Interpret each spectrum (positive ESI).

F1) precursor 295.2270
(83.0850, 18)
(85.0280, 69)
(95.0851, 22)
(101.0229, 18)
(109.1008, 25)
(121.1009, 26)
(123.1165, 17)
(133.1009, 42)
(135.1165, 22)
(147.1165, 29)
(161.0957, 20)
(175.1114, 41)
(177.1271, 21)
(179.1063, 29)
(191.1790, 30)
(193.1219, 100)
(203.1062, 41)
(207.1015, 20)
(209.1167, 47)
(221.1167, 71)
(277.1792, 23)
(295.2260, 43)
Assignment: Composition C18H31O3+; not identified further. A better scan would help confirm this. Confidence 0.98. Elutes at 1049 s.
Peak formulas, by exact mass: m/z 83.0850 C6H11+; m/z 85.0280 C4H5O2+; m/z 95.0851 C7H11+; m/z 101.0229 C4H5O3+; m/z 109.1008 C8H13+; m/z 121.1009 C9H13+; m/z 123.1165 C9H15+; m/z 133.1009 C10H13+; m/z 135.1165 C10H15+; m/z 147.1165 C11H15+; m/z 161.0957 C11H13O+; m/z 177.1271 C12H17O+; m/z 179.1063 C11H15O2+; m/z 191.1790 C14H23+; m/z 193.1219 C12H17O2+; m/z 209.1167 C12H17O3+; m/z 295.2260 C18H31O3+ (precursor)

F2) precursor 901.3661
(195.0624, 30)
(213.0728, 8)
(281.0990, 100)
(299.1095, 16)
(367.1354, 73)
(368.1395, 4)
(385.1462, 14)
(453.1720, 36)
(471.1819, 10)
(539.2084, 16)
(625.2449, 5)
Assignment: [M+Na]+ of C40H62O21, probably CC(O)CC(=O)OC(C)CC(=O)OC(C)CC(=O)OC(C)CC(=O)OC(C)CC(=O)OC(C)CC(=O)OC(C)CC(=O)OC(C)CC(=O)OC(C)CC(=O)OC(C)CC(=O)O. Likely class: Carboxylic acids and derivatives. Confidence 0.77. Elutes at 1060 s.
Peak formulas, by exact mass: m/z 195.0624 C8H12NaO4+; m/z 213.0728 C8H14NaO5+; m/z 281.0990 C12H18NaO6+; m/z 299.1095 C12H20NaO7+; m/z 367.1354 C16H24NaO8+; m/z 385.1462 C16H26NaO9+; m/z 453.1720 C20H30NaO10+; m/z 471.1819 C20H32NaO11+; m/z 539.2084 C24H36NaO12+
Chance of each structure for C40H62O21 [M+Na]+: CC(O)CC(=O)OC(C)CC(=O)OC(C)CC(=O)OC(C)CC(=O)OC(C)CC(=O)OC(C)CC(=O)OC(C)CC(=O)OC(C)CC(=O)OC(C)CC(=O)OC(C)CC(=O)O: 0.77; not listed: 0.23

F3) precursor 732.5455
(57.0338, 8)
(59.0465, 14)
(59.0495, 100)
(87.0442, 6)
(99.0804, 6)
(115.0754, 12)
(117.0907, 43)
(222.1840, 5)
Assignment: [M+NH4]+ of C36H74O13, probably PPG (12), CC(O)COC(C)COC(C)COC(C)COC(C)COC(C)COC(C)COC(C)COC(C)COC(C)COC(C)COC(C)CO. Likely class: Organooxygen compounds. Confidence 0.84. Elutes at 1060 s.
Peak formulas, by exact mass: m/z 57.0338 C3H5O+; m/z 59.0495 C3H7O+; m/z 87.0442 C4H7O2+; m/z 99.0804 C6H11O+; m/z 115.0754 C6H11O2+; m/z 117.0907 C6H13O2+; m/z 222.1840 C14H24NO+
Chance of each structure for C36H74O13 [M+NH4]+: PPG (12), CC(O)COC(C)COC(C)COC(C)COC(C)COC(C)COC(C)COC(C)COC(C)COC(C)COC(C)COC(C)CO: 0.84; not listed: 0.16

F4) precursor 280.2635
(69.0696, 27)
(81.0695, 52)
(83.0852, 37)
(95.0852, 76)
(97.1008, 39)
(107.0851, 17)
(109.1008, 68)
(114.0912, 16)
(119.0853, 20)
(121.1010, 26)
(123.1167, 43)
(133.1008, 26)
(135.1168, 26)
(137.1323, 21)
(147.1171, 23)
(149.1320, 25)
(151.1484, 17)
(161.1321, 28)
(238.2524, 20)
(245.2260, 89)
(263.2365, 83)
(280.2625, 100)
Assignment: Probably FA 18:2 amide, C18H33NO, as [M+H]+. Confidence 0.78. Elutes at 1061 s.
Peak formulas, by exact mass: m/z 69.0696 C5H9+; m/z 81.0695 C6H9+; m/z 83.0852 C6H11+; m/z 95.0852 C7H11+; m/z 97.1008 C7H13+; m/z 107.0851 C8H11+; m/z 109.1008 C8H13+; m/z 114.0912 C6H12NO+; m/z 119.0853 C9H11+; m/z 121.1010 C9H13+; m/z 123.1167 C9H15+; m/z 133.1008 C10H13+; m/z 135.1168 C10H15+; m/z 137.1323 C10H17+; m/z 147.1171 C11H15+; m/z 149.1320 C11H17+; m/z 151.1484 C11H19+; m/z 238.2524 C16H32N+; m/z 245.2260 C18H29+; m/z 263.2365 C18H31O+; m/z 280.2625 C18H34NO+ (precursor)

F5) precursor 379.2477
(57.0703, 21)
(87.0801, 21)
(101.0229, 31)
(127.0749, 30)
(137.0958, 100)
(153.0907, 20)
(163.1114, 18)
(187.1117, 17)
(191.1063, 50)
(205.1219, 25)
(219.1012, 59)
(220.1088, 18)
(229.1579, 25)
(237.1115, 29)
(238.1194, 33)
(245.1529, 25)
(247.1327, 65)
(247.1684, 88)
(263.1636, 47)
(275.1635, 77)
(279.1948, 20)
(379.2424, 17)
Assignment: Ion C22H35O5+, likely [M+H]+ of C22H34O5; structure open. Confidence 0.82. Elutes at 1061 s.
Peak formulas, by exact mass: m/z 57.0703 C4H9+; m/z 87.0801 C5H11O+; m/z 101.0229 C4H5O3+; m/z 127.0749 C7H11O2+; m/z 137.0958 C9H13O+; m/z 153.0907 C9H13O2+; m/z 163.1114 C11H15O+; m/z 187.1117 C13H15O+; m/z 191.1063 C12H15O2+; m/z 205.1219 C13H17O2+; m/z 219.1012 C13H15O3+; m/z 220.1088 C13H16O3+•; m/z 229.1579 C16H21O+; m/z 237.1115 C13H17O4+; m/z 238.1194 C13H18O4+•; m/z 245.1529 C16H21O2+; m/z 247.1327 C15H19O3+; m/z 247.1684 C16H23O2+; m/z 263.1636 C16H23O3+; m/z 275.1635 C17H23O3+; m/z 279.1948 C17H27O3+

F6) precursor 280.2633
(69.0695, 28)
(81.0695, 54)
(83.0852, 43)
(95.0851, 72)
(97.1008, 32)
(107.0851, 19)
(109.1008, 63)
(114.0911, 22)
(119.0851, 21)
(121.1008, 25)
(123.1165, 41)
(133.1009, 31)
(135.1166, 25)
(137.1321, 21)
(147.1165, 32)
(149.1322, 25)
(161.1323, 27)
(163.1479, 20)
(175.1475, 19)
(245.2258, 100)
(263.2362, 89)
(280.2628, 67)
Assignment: Probably FA 18:2 amide, C18H33NO, as [M+H]+. Confidence 0.78. Elutes at 1073 s.
Peak formulas, by exact mass: m/z 69.0695 C5H9+; m/z 81.0695 C6H9+; m/z 83.0852 C6H11+; m/z 95.0851 C7H11+; m/z 97.1008 C7H13+; m/z 107.0851 C8H11+; m/z 109.1008 C8H13+; m/z 114.0911 C6H12NO+; m/z 119.0851 C9H11+; m/z 121.1008 C9H13+; m/z 123.1165 C9H15+; m/z 133.1009 C10H13+; m/z 135.1166 C10H15+; m/z 137.1321 C10H17+; m/z 147.1165 C11H15+; m/z 149.1322 C11H17+; m/z 163.1479 C12H19+; m/z 245.2258 C18H29+; m/z 263.2362 C18H31O+; m/z 280.2628 C18H34NO+ (precursor)

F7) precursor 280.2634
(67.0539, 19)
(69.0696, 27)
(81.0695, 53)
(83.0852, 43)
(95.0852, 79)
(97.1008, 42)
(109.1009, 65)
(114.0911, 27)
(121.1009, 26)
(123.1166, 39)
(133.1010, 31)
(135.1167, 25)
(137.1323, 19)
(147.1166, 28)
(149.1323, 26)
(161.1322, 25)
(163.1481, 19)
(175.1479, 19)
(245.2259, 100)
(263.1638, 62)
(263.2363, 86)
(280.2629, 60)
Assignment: Probably FA 18:2 amide, C18H33NO, as [M+H]+. Confidence 0.77. Elutes at 1078 s.
Peak formulas, by exact mass: m/z 67.0539 C5H7+; m/z 69.0696 C5H9+; m/z 81.0695 C6H9+; m/z 83.0852 C6H11+; m/z 95.0852 C7H11+; m/z 97.1008 C7H13+; m/z 109.1009 C8H13+; m/z 114.0911 C6H12NO+; m/z 121.1009 C9H13+; m/z 123.1166 C9H15+; m/z 133.1010 C10H13+; m/z 135.1167 C10H15+; m/z 137.1323 C10H17+; m/z 147.1166 C11H15+; m/z 149.1323 C11H17+; m/z 163.1481 C12H19+; m/z 245.2259 C18H29+; m/z 263.2363 C18H31O+; m/z 280.2629 C18H34NO+ (precursor)

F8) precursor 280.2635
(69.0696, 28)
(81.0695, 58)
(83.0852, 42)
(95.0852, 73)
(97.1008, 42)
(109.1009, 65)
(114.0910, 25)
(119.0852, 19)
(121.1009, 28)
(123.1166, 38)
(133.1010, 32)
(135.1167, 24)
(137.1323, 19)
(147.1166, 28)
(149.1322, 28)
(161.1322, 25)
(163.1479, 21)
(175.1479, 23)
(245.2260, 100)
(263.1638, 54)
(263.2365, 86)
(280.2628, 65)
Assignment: Probably FA 18:2 amide, C18H33NO, as [M+H]+. Confidence 0.78. Elutes at 1079 s.
Peak formulas, by exact mass: m/z 69.0696 C5H9+; m/z 81.0695 C6H9+; m/z 83.0852 C6H11+; m/z 95.0852 C7H11+; m/z 97.1008 C7H13+; m/z 109.1009 C8H13+; m/z 114.0910 C6H12NO+; m/z 119.0852 C9H11+; m/z 121.1009 C9H13+; m/z 123.1166 C9H15+; m/z 133.1010 C10H13+; m/z 135.1167 C10H15+; m/z 137.1323 C10H17+; m/z 147.1166 C11H15+; m/z 149.1322 C11H17+; m/z 163.1479 C12H19+; m/z 245.2260 C18H29+; m/z 263.2365 C18H31O+; m/z 280.2628 C18H34NO+ (precursor)

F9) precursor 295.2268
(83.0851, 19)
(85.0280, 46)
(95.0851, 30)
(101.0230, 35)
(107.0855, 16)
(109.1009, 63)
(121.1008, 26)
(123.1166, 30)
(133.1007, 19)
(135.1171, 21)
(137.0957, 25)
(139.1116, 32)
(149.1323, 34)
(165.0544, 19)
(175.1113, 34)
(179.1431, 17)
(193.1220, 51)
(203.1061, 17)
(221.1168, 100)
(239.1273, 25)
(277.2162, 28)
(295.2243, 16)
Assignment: Composition C18H31O3+; not identified further. A better scan would help confirm this. Confidence 0.97. Elutes at 1086 s.
Peak formulas, by exact mass: m/z 83.0851 C6H11+; m/z 85.0280 C4H5O2+; m/z 95.0851 C7H11+; m/z 101.0230 C4H5O3+; m/z 107.0855 C8H11+; m/z 109.1009 C8H13+; m/z 121.1008 C9H13+; m/z 123.1166 C9H15+; m/z 133.1007 C10H13+; m/z 135.1171 C10H15+; m/z 137.0957 C9H13O+; m/z 139.1116 C9H15O+; m/z 149.1323 C11H17+; m/z 179.1431 C12H19O+; m/z 193.1220 C12H17O2+; m/z 277.2162 C18H29O2+; m/z 295.2243 C18H31O3+ (precursor)

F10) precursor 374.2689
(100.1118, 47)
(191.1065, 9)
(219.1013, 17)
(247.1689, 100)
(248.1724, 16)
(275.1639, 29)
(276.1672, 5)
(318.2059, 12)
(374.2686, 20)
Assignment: Ion C23H36NO3+, likely [M+H]+ of C23H35NO3; structure open. Confidence 0.88. Elutes at 1091 s.
Peak formulas, by exact mass: m/z 100.1118 C6H14N+; m/z 191.1065 C12H15O2+; m/z 219.1013 C13H15O3+; m/z 247.1689 C16H23O2+; m/z 275.1639 C17H23O3+; m/z 318.2059 C19H28NO3+; m/z 374.2686 C23H36NO3+ (precursor)

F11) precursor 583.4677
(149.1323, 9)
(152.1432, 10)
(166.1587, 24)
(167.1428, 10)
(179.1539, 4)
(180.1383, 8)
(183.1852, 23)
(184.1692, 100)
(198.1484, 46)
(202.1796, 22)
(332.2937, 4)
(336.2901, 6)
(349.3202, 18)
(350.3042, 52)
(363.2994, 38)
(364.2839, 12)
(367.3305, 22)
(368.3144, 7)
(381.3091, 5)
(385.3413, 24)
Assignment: Ion C33H63N2O6+, likely [M+H]+ of C33H62N2O6; structure open. Confidence 0.84. Elutes at 1096 s.
Peak formulas, by exact mass: m/z 149.1323 C11H17+; m/z 152.1432 C10H18N+; m/z 166.1587 C11H20N+; m/z 167.1428 C11H19O+; m/z 179.1539 C11H19N2+; m/z 180.1383 C11H18NO+; m/z 183.1852 C11H23N2+; m/z 184.1692 C11H22NO+; m/z 198.1484 C11H20NO2+; m/z 202.1796 C11H24NO2+; m/z 332.2937 C22H38NO+; m/z 336.2901 C21H38NO2+; m/z 349.3202 C22H41N2O+; m/z 350.3042 C22H40NO2+; m/z 363.2994 C22H39N2O2+; m/z 364.2839 C22H38NO3+; m/z 367.3305 C22H43N2O2+; m/z 368.3144 C22H42NO3+; m/z 381.3091 C22H41N2O3+; m/z 385.3413 C22H45N2O3+
Chance of each structure for C33H62N2O6 [M+H]+: O=C(O)CCCCCCCCCCNC(=O)CCCCCCCCCCNC(=O)CCCCCCCCCC(=O)O (in silico): 0.10; not listed: 0.90

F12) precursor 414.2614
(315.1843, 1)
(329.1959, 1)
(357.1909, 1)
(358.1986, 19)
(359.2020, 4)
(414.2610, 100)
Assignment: Tentative composition C23H37NNaO4+. Confidence 0.61. Elutes at 1104 s.
Peak formulas, by exact mass: m/z 358.1986 C19H29NNaO4+; m/z 414.2610 C23H37NNaO4+ (precursor)

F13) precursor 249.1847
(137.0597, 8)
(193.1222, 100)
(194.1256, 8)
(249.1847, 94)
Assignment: [M+H]+ of C16H24O2, probably 3',5'-Bis(tert-butyl)-4'-hydroxyacetophenone, CC(=O)c1cc(C(C)(C)C)c(O)c(C(C)(C)C)c1. Confidence 0.86. Elutes at 1108 s.
Peak formulas, by exact mass: m/z 137.0597 C8H9O2+; m/z 193.1222 C12H17O2+ (piece *c1cc(C(C)=O)cc(C(C)(C)C)c1O); m/z 249.1847 C16H25O2+ (precursor)
Chance of each structure for C16H24O2 [M+H]+: 3',5'-Bis(tert-butyl)-4'-hydroxyacetophenone, CC(=O)c1cc(C(C)(C)C)c(O)c(C(C)(C)C)c1: 0.86; 1-(3,5-dibutyl-4-hydroxyphenyl)ethanone, CCCCc1cc(C(C)=O)cc(CCCC)c1O: 0.04; not listed: 0.10

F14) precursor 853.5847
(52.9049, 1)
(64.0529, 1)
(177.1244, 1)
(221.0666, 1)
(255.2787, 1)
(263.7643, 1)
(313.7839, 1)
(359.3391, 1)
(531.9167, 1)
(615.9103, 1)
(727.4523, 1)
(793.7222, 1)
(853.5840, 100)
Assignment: Tentative composition C42H86NaO15+. Another ion of the same compound would help confirm this. Elutes at 1127 s.

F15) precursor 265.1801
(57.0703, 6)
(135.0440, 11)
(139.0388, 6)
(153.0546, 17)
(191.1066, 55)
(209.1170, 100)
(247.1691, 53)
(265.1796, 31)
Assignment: Composition C16H25O3+; not identified further. A better scan would help confirm this. Confidence 0.97. Elutes at 1143 s.
Peak formulas, by exact mass: m/z 57.0703 C4H9+; m/z 135.0440 C8H7O2+; m/z 139.0388 C7H7O3+; m/z 153.0546 C8H9O3+; m/z 191.1066 C12H15O2+; m/z 209.1170 C12H17O3+; m/z 247.1691 C16H23O2+; m/z 265.1796 C16H25O3+ (precursor)

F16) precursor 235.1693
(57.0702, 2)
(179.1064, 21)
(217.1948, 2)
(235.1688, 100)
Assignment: [M+H]+ of C15H22O2; a weak lead is 3,5-Ditert-butyl-4-hydroxybenzaldehyde, CC(C)(C)c1cc(C=O)cc(C(C)(C)C)c1O or something close to it. Confidence 0.56. Elutes at 1155 s.
Peak formulas, by exact mass: m/z 57.0702 C4H9+; m/z 179.1064 C11H15O2+; m/z 235.1688 C15H23O2+ (precursor)
Chance of each structure for C15H22O2 [M+H]+: 3,5-Ditert-butyl-4-hydroxybenzaldehyde, CC(C)(C)c1cc(C=O)cc(C(C)(C)C)c1O: 0.43; 3,5-Di-tert-butylsalicylaldehyde, CC(C)(C)c1cc(C=O)c(O)c(C(C)(C)C)c1: 0.06; not listed: 0.51

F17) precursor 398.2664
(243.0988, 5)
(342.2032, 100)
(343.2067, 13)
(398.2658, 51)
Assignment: Tentative composition C23H37NNaO3+. Confidence 0.75. Elutes at 1166 s.
Peak formulas, by exact mass: m/z 243.0988 C13H16NaO3+; m/z 342.2032 C19H29NNaO3+; m/z 398.2658 C23H37NNaO3+ (precursor)

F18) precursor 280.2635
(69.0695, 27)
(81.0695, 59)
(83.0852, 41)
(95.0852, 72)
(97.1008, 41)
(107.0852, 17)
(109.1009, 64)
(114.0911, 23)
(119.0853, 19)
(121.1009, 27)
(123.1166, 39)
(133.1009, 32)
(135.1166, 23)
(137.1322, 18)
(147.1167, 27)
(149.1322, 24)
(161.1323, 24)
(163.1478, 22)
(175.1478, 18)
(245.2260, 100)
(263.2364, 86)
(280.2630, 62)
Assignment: Probably FA 18:2 amide, C18H33NO, as [M+H]+. Confidence 0.78. Elutes at 1180 s.
Peak formulas, by exact mass: m/z 69.0695 C5H9+; m/z 81.0695 C6H9+; m/z 83.0852 C6H11+; m/z 95.0852 C7H11+; m/z 97.1008 C7H13+; m/z 107.0852 C8H11+; m/z 109.1009 C8H13+; m/z 114.0911 C6H12NO+; m/z 119.0853 C9H11+; m/z 121.1009 C9H13+; m/z 123.1166 C9H15+; m/z 133.1009 C10H13+; m/z 135.1166 C10H15+; m/z 137.1322 C10H17+; m/z 147.1167 C11H15+; m/z 149.1322 C11H17+; m/z 163.1478 C12H19+; m/z 245.2260 C18H29+; m/z 263.2364 C18H31O+; m/z 280.2630 C18H34NO+ (precursor)

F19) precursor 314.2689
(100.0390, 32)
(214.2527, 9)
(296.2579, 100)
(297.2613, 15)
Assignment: [M+H]+ of C18H35NO3; probably 4-oxo-4-(tetradecylamino)butanoic acid, CCCCCCCCCCCCCCNC(=O)CCC(=O)O or a near isomer. Likely class: Fatty Acyls. Confidence 0.71. Elutes at 1181 s.
Peak formulas, by exact mass: m/z 100.0390 C4H6NO2+; m/z 214.2527 C14H32N+; m/z 296.2579 C18H34NO2+
Chance of each structure for C18H35NO3 [M+H]+: 4-oxo-4-(tetradecylamino)butanoic acid, CCCCCCCCCCCCCCNC(=O)CCC(=O)O: 0.71; not listed: 0.29

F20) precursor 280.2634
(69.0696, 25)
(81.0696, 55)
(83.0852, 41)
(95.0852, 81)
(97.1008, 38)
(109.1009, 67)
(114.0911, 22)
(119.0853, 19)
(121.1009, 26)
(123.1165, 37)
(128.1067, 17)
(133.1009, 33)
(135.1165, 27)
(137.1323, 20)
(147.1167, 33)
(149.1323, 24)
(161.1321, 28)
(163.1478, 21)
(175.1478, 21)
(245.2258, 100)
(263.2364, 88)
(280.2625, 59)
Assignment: Probably FA 18:2 amide, C18H33NO, as [M+H]+. Confidence 0.78. Elutes at 1192 s.
Peak formulas, by exact mass: m/z 69.0696 C5H9+; m/z 81.0696 C6H9+; m/z 83.0852 C6H11+; m/z 95.0852 C7H11+; m/z 97.1008 C7H13+; m/z 109.1009 C8H13+; m/z 114.0911 C6H12NO+; m/z 119.0853 C9H11+; m/z 121.1009 C9H13+; m/z 123.1165 C9H15+; m/z 128.1067 C7H14NO+; m/z 133.1009 C10H13+; m/z 135.1165 C10H15+; m/z 137.1323 C10H17+; m/z 147.1167 C11H15+; m/z 149.1323 C11H17+; m/z 163.1478 C12H19+; m/z 245.2258 C18H29+; m/z 263.2364 C18H31O+; m/z 280.2625 C18H34NO+ (precursor)

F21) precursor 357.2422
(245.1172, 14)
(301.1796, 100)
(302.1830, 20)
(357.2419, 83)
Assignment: Ion C23H33O3+, likely [M+H]+ of C23H32O3; structure open. Confidence 0.72. Elutes at 1223 s.
Peak formulas, by exact mass: m/z 245.1172 C15H17O3+; m/z 301.1796 C19H25O3+; m/z 357.2419 C23H33O3+ (precursor)

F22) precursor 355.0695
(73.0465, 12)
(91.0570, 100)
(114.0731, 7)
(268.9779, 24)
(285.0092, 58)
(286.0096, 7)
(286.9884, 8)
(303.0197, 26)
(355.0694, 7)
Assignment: Likely siloxane background ion. Confidence 0.95. Elutes at 1249 s.

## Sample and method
Mass spectrometer: LTQ Orbitrap Elite
Study design: Non-targeted LC-MS/MS of the exometabolome of an Ostreopsis dinoflagellate culture. Supernatant was extracted on PPL cartridges at pH 2 and pH 8 and compared with blanks and a palytoxin standard.
Run type: blank
Dataset: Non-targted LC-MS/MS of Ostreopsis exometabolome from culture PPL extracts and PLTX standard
